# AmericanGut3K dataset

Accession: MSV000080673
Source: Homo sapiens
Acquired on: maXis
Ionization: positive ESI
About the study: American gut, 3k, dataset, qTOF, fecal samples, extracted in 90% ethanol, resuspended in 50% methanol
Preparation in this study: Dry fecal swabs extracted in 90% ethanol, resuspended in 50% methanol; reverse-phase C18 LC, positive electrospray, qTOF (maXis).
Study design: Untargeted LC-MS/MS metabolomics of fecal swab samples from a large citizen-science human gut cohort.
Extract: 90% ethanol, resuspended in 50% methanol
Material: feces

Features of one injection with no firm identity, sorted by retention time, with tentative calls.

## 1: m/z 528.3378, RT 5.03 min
87.0436,23
133.0869,31
171.1383,999 [C10H19O2+]
172.1425,146
191.0911,18
209.1468,13
229.1604,36
235.1190,14
274.1559,13
303.2142,20
393.2116,13
475.2857,13
511.3041,67
511.3442,21
512.3220,37
525.2319,25
526.2323,15
528.3373,382 [precursor]
Interpretation: Tentative composition C24H50NO11+. A better scan would help confirm this.

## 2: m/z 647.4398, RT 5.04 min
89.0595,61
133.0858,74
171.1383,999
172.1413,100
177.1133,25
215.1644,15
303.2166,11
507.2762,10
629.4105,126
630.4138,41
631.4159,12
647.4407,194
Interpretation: Small ions: 171.1383 C10H19O2+, 89.0595 C4H9O2+. Candidate ion formulas, none certain: C35H59N4O7+ 0.18.

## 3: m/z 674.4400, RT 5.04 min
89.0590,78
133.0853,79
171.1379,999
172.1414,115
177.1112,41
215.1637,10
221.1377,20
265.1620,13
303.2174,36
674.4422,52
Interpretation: Small ions: 89.0590 C4H9O2+. Candidate ion formulas, none certain: C42H60NO6+ 0.12.

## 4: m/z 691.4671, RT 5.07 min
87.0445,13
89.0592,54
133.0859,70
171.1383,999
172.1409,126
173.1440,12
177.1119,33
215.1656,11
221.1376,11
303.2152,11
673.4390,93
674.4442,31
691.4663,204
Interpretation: [M+NH4]+ of C32H64O14; best candidate, uncertain: CCCCCCCC(=O)OCCOCCOCCOCCOCCOCCOCCOCCOCCOCCOCCOCCO. What was isolated is the M+1 isotope of that ion.

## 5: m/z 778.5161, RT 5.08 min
87.0424,10
89.0592,78 [C4H9O2+]
127.1127,13
131.0693,11
133.0865,115
171.1384,960 [C10H19O2+]
172.1422,108
177.1135,20
215.1654,13
303.2166,27
761.4912,87 [C36H73O16+ (loss of NH3)]
762.4979,33
778.5164,999 [precursor]
Interpretation: [M+NH4]+ of C36H72O16, probably CCCCCCCC(=O)OCCOCCOCCOCCOCCOCCOCCOCCOCCOCCOCCOCCOCCOCCO. Class: Fatty Acyls.
Ranked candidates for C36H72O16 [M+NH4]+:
- CCCCCCCC(=O)OCCOCCOCCOCCOCCOCCOCCOCCOCCOCCOCCOCCOCCOCCO: 72%
- CCCCC(CC)C(=O)OCCOCCOCCOCCOCCOCCOCCOCCOCCOCCOCCOCCOCCOCCO: 4%
- other: 24%

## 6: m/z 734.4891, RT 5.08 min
89.0589,67 [C4H9O2+]
133.0847,83
171.1382,999 [C10H19O2+]
172.1422,80
173.1444,11
177.1110,22
215.1636,24
717.4633,64 [C34H69O15+ (loss of NH3)]
718.4684,29
734.4897,577 [precursor]
Interpretation: [M+NH4]+ of C34H68O15, probably CCCCCCCC(=O)OCCOCCOCCOCCOCCOCCOCCOCCOCCOCCOCCOCCOCCO. Class: Fatty Acyls.
Ranked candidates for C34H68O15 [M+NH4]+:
- CCCCCCCC(=O)OCCOCCOCCOCCOCCOCCOCCOCCOCCOCCOCCOCCOCCO: 74%
- CCCCC(CC)C(=O)OCCOCCOCCOCCOCCOCCOCCOCCOCCOCCOCCOCCOCCO: 4%
- other: 22%

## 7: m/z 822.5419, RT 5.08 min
87.0439,15
89.0587,76 [C4H9O2+]
127.1091,16
133.0858,77
171.1382,999 [C10H19O2+]
172.1420,153
173.1421,16
175.0966,10
177.1106,26
215.1672,11
805.5202,56
806.5177,24
822.5433,619 [precursor]
Interpretation: [M+NH4]+ of C38H76O17, probably CCCCCCCC(=O)OCCOCCOCCOCCOCCOCCOCCOCCOCCOCCOCCOCCOCCOCCOCCO. Class: Fatty Acyls.
Ranked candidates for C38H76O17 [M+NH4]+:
- CCCCCCCC(=O)OCCOCCOCCOCCOCCOCCOCCOCCOCCOCCOCCOCCOCCOCCOCCO: 73%
- CCCCC(CC)C(=O)OCCOCCOCCOCCOCCOCCOCCOCCOCCOCCOCCOCCOCCOCCOCCO: 4%
- other: 23%

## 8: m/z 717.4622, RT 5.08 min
89.0600,81 [C4H9O2+]
122.0715,10
131.0715,17
133.0842,82
171.0935,12
171.1385,999 [C10H19O2+]
172.1430,127
177.1136,37
215.1662,12
221.1366,14
241.1816,15
303.2167,30
325.1620,15
347.2445,24
371.2306,12
717.4636,155 [precursor]
Interpretation: [M+H]+ of C34H68O15, probably CCCCCCCC(=O)OCCOCCOCCOCCOCCOCCOCCOCCOCCOCCOCCOCCOCCO. Class: Fatty Acyls.
Ranked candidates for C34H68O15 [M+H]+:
- CCCCCCCC(=O)OCCOCCOCCOCCOCCOCCOCCOCCOCCOCCOCCOCCOCCO: 75%
- other: 25%

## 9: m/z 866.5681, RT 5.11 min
84.9660,18
87.0445,30
89.0581,62
133.0845,93
145.1078,18
155.9891,20
171.1378,999 [C10H19O2+]
172.1425,105
177.1146,52
183.1048,19
221.1393,37
303.2138,27
649.2161,19
768.4678,24
849.5414,65 [C40H81O18+ (loss of NH3)]
850.5440,42
865.0417,22
866.5685,680 [precursor]
Interpretation: [M+NH4]+ of C40H80O18; best candidate, uncertain: CCCCCCCC(=O)OCCOCCOCCOCCOCCOCCOCCOCCOCCOCCOCCOCCOCCOCCOCCOCCO. Class: Fatty Acyls.
Ranked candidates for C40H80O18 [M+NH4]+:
- CCCCCCCC(=O)OCCOCCOCCOCCOCCOCCOCCOCCOCCOCCOCCOCCOCCOCCOCCOCCO: 70%
- other: 30%

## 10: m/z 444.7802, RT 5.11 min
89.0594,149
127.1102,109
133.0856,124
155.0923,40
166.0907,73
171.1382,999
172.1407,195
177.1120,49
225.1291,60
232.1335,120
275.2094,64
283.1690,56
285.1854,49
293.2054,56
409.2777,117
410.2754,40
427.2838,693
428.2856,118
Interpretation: Small ions: 171.1382 C10H19O2+, 89.0594 C4H9O2+.

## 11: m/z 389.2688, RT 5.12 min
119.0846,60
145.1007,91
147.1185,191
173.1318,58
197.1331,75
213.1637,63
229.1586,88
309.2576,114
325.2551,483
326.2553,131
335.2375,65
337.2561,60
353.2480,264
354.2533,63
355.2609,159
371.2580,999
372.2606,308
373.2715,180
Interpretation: Composition C24H37O4+; not identified further.

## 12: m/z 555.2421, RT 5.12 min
117.0747,62
131.0832,138
133.0937,66
135.1154,65
145.1011,96 [C11H13+]
171.1381,436 [C10H19O2+]
173.1328,236 [C13H17+]
174.1342,110
375.1794,104 [C19H28NaO6+]
378.1738,59
433.2206,124
435.1978,100
493.2419,65 [C24H38NaO9+ (loss of CH2O3)]
495.2189,175 [C23H36NaO10+ (loss of C2H4O2)]
495.9033,59
541.3585,90
553.2631,280
555.2433,999 [precursor]
Interpretation: Tentative composition C25H40NaO12+. Another ion of the same compound would help confirm this.

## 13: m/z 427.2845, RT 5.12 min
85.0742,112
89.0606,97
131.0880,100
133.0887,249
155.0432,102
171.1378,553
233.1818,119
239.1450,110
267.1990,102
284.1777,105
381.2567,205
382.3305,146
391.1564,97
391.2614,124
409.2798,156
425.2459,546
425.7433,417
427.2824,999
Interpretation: Composition C27H39O4+; not identified further. A better scan would help confirm this.

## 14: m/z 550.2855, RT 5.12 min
117.0672,131
131.0853,115 [C10H11+]
145.1016,118 [C11H13+]
149.1011,71
171.1394,226
173.1328,999 [C13H17+]
231.1766,156
233.1549,360
351.2184,67
353.1999,82
413.2209,79
433.2288,87 [C17H37O12+]
471.2601,179 [C24H39O9+ (loss of CH5NO3)]
473.1818,66
473.2374,454 [C23H37O10+ (loss of C2H7NO2)]
474.2439,86
493.2466,85
547.3602,82
Interpretation: Tentative composition C25H44NO12+. A better scan would help confirm this.

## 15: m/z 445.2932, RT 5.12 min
89.0604,191
127.1126,93
133.0656,104 [C9H9O+]
133.0860,143
171.1387,809 [C10H19O2+]
172.1413,266
215.1974,66
251.1452,83
265.1568,74
373.7175,67
381.2780,88 [C26H37O2+ (loss of CH2O2 + H2O)]
392.2664,75
399.2925,80
409.2720,238 [C27H37O3+ (loss of 2 H2O)]
410.2813,201 [C27H38O3+•]
427.2836,999 [C27H39O4+ (loss of H2O)]
428.2824,246
429.1113,70
Interpretation: Tentative composition C27H41O5+.

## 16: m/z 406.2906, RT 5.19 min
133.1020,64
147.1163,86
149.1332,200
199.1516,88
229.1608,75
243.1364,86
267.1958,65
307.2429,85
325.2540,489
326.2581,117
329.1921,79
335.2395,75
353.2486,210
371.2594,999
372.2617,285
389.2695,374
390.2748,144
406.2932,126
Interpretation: Small ions: 149.1332 C11H17+, 147.1163 C11H15+.

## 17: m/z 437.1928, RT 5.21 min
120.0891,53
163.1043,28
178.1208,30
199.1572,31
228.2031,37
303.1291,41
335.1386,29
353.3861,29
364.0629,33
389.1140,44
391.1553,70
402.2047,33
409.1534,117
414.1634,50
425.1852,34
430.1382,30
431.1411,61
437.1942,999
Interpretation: Tentative composition C24H30NaO6+.

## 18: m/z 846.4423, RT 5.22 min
119.0867,790
135.0792,248 [C9H11O+]
155.0733,160 [C11H9N+•]
199.1305,141
281.1388,243 [C15H21O5+]
415.2147,769 [C17H35O11+]
416.2096,139 [C16H34NO11+]
432.2406,327 [C17H38NO11+]
437.1924,999 [C26H29O6+]
437.2487,133 [C31H33O2+]
455.3075,144
529.2198,133 [C32H33O7+]
616.0440,112
673.3655,125
699.6646,110
763.5191,110
787.3602,118
844.3847,136
Interpretation: Tentative composition C48H64NO12+. Another ion of the same compound would help confirm this.

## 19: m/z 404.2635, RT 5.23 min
95.0856,173 [C7H11+]
107.0841,197
121.1014,104 [C9H13+]
123.1135,111
135.1158,154 [C10H15+]
147.1190,170
149.1325,999 [C11H17+]
177.1265,186 [C12H17O+]
189.1649,595
207.1733,155 [C14H23O+]
267.1933,474 [C16H27O3+]
269.1744,193 [C15H25O4+]
325.2538,275
327.2166,942 [C18H31O5+ (loss of C2H7NO2)]
329.1944,306 [C17H29O6+ (loss of C3H9NO)]
353.2558,163
371.2615,720
389.2654,300
Interpretation: C20H38NO7+; most likely C20H34O7 as [M+NH4]+. No structure assigned.

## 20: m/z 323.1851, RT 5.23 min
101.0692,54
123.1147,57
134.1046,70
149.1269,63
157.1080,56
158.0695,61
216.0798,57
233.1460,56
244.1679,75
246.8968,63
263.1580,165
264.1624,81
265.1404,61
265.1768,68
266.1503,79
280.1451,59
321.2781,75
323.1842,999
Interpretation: Tentative composition C16H28NaO5+. A better scan would help confirm this.

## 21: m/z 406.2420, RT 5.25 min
93.0681,52
107.0848,218 [C8H11+]
121.1022,110
133.1037,112
149.1327,999 [C11H17+]
150.1351,93
189.1634,86 [C14H21+]
207.1755,73
267.1956,66 [C16H27O3+]
269.1722,113
289.1821,64
325.2489,159
327.2164,74 [C18H31O5+ (loss of CH5NO3)]
329.1982,351
330.1991,59
371.2566,127
372.2543,54
389.2590,63
Interpretation: Tentative composition C19H36NO8+. A better scan would help confirm this.

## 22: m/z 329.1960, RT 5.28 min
79.0530,116 [C6H7+]
80.0604,64
83.0856,60 [C6H11+]
84.0797,46
93.0692,184 [C7H9+]
94.0771,43
107.0870,157
119.0831,39
121.0955,81
122.1054,41
149.1321,999 [C11H17+]
150.1368,111
189.1524,53
209.1529,59 [C13H21O2+]
269.2069,39
278.1926,45
327.2169,39
327.2505,42
Interpretation: C17H29O6+; most likely C17H28O6 as [M+H]+. No structure assigned. A better scan would help confirm this.

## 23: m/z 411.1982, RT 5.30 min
93.0696,13 [C7H9+]
107.0855,30 [C8H11+]
121.1046,20
149.1322,135 [C11H17+]
150.1357,40
209.1546,13
231.1388,21
231.1720,13 [C14H24NaO+]
232.1377,13
277.0093,13
291.1561,40 [C15H24NaO4+]
292.1580,20
351.1766,135 [C17H28NaO6+ (loss of C2H4O2)]
352.1901,38
405.1609,30
409.2126,67
409.2995,24
411.1987,999 [precursor]
Interpretation: Tentative composition C19H32NaO8+. A better scan would help confirm this.

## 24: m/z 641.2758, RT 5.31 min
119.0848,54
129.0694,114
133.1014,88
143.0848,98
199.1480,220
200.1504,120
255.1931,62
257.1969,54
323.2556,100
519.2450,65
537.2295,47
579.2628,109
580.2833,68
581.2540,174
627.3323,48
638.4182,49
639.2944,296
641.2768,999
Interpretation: Precursor loses C2H4O2 to 581.2540. Small ions: 143.0848 C11H11+, 129.0694 C10H9+, 119.0848 C9H11+.

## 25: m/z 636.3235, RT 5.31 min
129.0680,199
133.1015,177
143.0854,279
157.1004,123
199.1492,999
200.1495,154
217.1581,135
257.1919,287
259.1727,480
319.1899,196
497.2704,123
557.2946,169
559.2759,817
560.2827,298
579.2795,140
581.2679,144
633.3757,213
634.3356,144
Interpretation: Small ions: 157.1004 C12H13+, 143.0854 C11H11+.
